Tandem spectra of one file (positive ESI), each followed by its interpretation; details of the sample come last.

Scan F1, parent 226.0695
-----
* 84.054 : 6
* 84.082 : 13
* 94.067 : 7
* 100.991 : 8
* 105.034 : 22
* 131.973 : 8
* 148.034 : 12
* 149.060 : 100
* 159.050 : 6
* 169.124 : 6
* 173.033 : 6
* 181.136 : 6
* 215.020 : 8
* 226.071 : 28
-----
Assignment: Ion formula probably C8H13NNaO5+. This ion alone may not settle the call. Some main peaks are unassigned, so the spectrum may be mixed. It comes off at 0.7 min.

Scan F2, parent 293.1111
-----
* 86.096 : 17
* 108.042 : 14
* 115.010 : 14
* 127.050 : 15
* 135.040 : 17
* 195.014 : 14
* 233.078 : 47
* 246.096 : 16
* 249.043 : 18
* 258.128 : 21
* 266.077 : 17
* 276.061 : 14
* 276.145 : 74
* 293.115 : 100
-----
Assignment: No confident match or formula. It comes off at 1.4 min.

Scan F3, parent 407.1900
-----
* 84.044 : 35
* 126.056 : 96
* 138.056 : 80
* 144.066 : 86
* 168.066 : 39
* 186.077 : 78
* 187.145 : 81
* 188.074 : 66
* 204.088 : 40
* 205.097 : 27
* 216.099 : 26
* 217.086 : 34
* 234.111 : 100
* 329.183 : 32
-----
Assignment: Small ions: 144.066 C6H10NO3+, 138.056 C7H8NO2+, 126.056 C6H8NO2+, 84.044 C4H6NO+. Often a marker: 84.044 (glutamate or glutamine fragment); isomers are possible. It comes off at 2.5 min.

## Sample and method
Organism or sample type: Homo sapiens
Mass spectrometer: maXis
Material: stool
Extract: ethanol extraction
Clinical group: rotavirus vaccine non-responder
Recent antibiotic use: <6 months
Dataset: CMI - UVA Fecal Metabolomics 10.11.2018
